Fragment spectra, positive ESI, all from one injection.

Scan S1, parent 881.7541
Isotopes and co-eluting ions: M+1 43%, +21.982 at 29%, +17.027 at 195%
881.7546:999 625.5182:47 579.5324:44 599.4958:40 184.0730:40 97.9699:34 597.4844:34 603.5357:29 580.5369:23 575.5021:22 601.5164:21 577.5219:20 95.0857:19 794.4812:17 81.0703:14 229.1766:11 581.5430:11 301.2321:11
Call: Small ions: 95.0857 C7H11+, 81.0703 C6H9+. No confident formula. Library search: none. Elutes at 13.9 min. CE 25.

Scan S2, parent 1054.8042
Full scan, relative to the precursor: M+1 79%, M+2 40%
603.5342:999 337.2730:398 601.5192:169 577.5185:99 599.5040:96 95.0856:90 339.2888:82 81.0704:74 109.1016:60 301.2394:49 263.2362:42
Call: Small ions: 109.1016 C8H13+, 95.0856 C7H11+, 81.0704 C6H9+. No confident formula. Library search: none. Elutes at 13.9 min. CE 25.

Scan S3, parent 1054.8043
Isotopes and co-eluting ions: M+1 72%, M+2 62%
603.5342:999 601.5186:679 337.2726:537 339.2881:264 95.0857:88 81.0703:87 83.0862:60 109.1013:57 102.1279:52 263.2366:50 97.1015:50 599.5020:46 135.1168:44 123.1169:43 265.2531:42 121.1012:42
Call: Small ions: 109.1013 C8H13+, 102.1279 C6H16N+, 97.1015 C7H13+, 95.0857 C7H11+, 83.0862 C6H11+, 81.0703 C6H9+. No confident formula. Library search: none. Elutes at 13.7 min. CE 25.

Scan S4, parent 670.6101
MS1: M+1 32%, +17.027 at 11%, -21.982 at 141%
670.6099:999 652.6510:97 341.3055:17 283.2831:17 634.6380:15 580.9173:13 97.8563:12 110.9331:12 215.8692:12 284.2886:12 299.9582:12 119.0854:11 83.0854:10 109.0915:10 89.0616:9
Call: The ion is C42H81NNaO3+. This ion alone may not settle the call. Elutes at 13.8 min. CE 25.

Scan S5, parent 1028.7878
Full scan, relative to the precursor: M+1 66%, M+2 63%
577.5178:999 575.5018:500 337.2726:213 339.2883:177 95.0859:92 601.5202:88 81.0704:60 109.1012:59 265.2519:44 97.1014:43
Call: Small ions: 109.1012 C8H13+, 95.0859 C7H11+, 81.0704 C6H9+. No confident formula. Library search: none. Elutes at 13.7 min. CE 25.

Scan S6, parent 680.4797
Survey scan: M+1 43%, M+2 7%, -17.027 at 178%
551.3273:999[C34H48O4P+ (C8H19N lost)] 607.3897:899[C38H56O4P+ (C4H11N lost)] 495.2657:896[C30H40O4P+ (C12H27N lost)] 264.2678:781 663.4533:521[C42H64O4P+ (NH3 lost)] 618.6175:338 439.2016:135 282.2794:115[C18H36NO+] 301.2226:111 250.2522:108 252.2675:80 600.6075:67 110.9449:44 313.3856:40
Call: Tentative composition C42H67NO4P+. Elutes at 14.0 min. CE 25.
Structure candidates for C42H63O4P [M+NH4]+, most likely first: 0.18 Tris(2,4-di-tert-butylphenyl)phosphate, CC(C)(C)c1ccc(OP(=O)(Oc2ccc(C(C)(C)C)cc2C(C)(C)C)Oc2ccc(C(C)(C)C)cc2C(C)(C)C)c(C(C)(C)C)c1 | 0.06 tris(3,5-ditert-butylphenyl) phosphate, CC(C)(C)c1cc(OP(=O)(Oc2cc(C(C)(C)C)cc(C(C)(C)C)c2)Oc2cc(C(C)(C)C)cc(C(C)(C)C)c2)cc(C(C)(C)C)c1 | 0.76 other

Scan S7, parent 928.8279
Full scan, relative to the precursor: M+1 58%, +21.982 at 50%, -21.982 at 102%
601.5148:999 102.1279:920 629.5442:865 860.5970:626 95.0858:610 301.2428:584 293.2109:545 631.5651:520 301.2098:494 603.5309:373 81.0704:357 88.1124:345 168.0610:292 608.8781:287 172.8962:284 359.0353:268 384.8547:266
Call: The ion is C59H110NO6+. Elutes at 13.8 min. CE 25.

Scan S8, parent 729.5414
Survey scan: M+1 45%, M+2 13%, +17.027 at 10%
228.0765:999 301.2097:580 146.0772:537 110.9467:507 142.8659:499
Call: The ion is C43H78KO6+. This ion alone may not settle the call. Elutes at 13.7 min. CE 25.

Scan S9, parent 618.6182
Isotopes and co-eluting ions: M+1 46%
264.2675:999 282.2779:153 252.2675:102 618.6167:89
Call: The ion is C41H80NO2+. This ion alone may not settle the call. Elutes at 13.8 min. CE 25.

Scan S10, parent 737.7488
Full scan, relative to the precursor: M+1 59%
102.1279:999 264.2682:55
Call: Tentative formulas, best first: C47H97N2O3+ (76% of fragment height). Top candidate: [M+H]+ of C47H96N2O3. Assuming C47H97N2O3+: assigned ions: 264.2682 C18H34N+, 102.1279 C6H16N+. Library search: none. Elutes at 13.9 min. CE 25.

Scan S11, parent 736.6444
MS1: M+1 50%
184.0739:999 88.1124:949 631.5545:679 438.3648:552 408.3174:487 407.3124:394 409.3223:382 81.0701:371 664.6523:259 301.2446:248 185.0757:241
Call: Small ions: 88.1124 C5H14N+, 81.0701 C6H9+. No confident formula. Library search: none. Elutes at 13.7 min. CE 25.

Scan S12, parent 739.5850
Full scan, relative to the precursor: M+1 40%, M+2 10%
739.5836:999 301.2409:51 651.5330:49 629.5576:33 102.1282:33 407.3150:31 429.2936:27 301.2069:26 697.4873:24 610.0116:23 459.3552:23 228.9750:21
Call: Tentative composition C45H80NaO6+. This ion alone may not settle the call. Elutes at 13.8 min. CE 25.

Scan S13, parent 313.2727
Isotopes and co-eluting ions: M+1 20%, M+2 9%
313.2729:999[C19H37O3+ precursor] 271.2258:239 95.0859:220[C7H11+] 109.1015:166[C8H13+] 81.0701:132[C6H9+] 83.0859:127[C6H11+] 85.1014:101[C6H13+] 97.1013:82[C7H13+] 217.1938:71 257.2478:63[C16H33O2+ (C3H4O lost)] 123.1165:59[C9H15+ (C10H22O3 lost)] 111.1166:56[C8H15+] 239.2360:53 207.2106:52[C15H27+ (C4H10O3 lost)] 235.2042:46 277.2130:45 121.1010:42[C9H13+ (C10H24O3 lost)] 137.1317:39[C10H17+ (C9H20O3 lost)]
Call: The ion is C19H37O3+. May be an in-source fragment. Elutes at 13.7 min. CE 25.

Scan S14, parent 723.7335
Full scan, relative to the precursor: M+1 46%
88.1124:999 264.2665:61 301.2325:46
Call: Small ions: 88.1124 C5H14N+. Tentative formulas, best first: C46H95N2O3+ (46% of fragment height). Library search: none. Elutes at 13.9 min. CE 25.

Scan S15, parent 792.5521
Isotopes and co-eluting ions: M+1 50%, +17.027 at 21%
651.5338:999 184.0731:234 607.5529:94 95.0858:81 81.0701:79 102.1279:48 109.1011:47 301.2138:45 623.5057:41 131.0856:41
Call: The ion is C45H79NO8P+. Elutes at 13.8 min. CE 25.

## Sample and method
Organism: Mus musculus
Instrument: Thermo Q Exactive Plus Orbitrap
Study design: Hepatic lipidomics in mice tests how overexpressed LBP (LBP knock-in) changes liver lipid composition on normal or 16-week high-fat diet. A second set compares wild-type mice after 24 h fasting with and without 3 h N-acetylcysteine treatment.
Material: liver
Genotype: wild type
Method: positive mode, reversed phase C18
Time: 3 h NAC
Treatment: 24 h fasting then N-acetylcysteine
Data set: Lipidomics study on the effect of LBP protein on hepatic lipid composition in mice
